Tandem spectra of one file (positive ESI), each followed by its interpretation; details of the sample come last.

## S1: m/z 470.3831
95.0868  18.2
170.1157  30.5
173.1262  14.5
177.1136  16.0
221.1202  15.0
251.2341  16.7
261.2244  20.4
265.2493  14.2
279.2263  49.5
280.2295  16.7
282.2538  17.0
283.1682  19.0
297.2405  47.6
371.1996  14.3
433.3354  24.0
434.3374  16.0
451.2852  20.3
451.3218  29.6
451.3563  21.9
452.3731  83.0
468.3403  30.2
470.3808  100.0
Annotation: Mass differences fit H2O to 452.3731. Best ion formula, uncertain: C27H52NO5+. tR 381 s.

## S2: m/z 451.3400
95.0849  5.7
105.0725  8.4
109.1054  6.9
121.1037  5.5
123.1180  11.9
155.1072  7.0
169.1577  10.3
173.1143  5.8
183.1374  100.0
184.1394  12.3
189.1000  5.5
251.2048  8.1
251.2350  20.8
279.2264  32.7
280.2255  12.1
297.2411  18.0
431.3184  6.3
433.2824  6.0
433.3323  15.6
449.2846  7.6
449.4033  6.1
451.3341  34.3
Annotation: Mass differences fit H2O to 433.3323. Main product ions: 433.3323 C27H45O4+, 297.2411 C18H33O3+, 251.2350 C17H31O+, 183.1374 C11H19O2+. Best ion formula, uncertain: C27H47O5+. tR 382 s.

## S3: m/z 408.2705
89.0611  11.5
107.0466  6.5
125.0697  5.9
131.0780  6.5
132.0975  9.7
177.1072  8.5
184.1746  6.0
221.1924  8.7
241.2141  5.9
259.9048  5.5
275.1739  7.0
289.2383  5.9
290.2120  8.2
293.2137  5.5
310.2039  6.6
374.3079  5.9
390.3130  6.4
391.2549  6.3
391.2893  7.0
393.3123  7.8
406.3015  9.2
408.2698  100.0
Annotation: The ion is C21H39NNaO5+. This ion alone may not settle the call. tR 388 s.

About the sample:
Species: Homo sapiens
Instrument: maXis
Material: skin swab
Extract: 80% methanol
Clinical group: deceased
Treatment: decomposition of donor body outdoors
Method: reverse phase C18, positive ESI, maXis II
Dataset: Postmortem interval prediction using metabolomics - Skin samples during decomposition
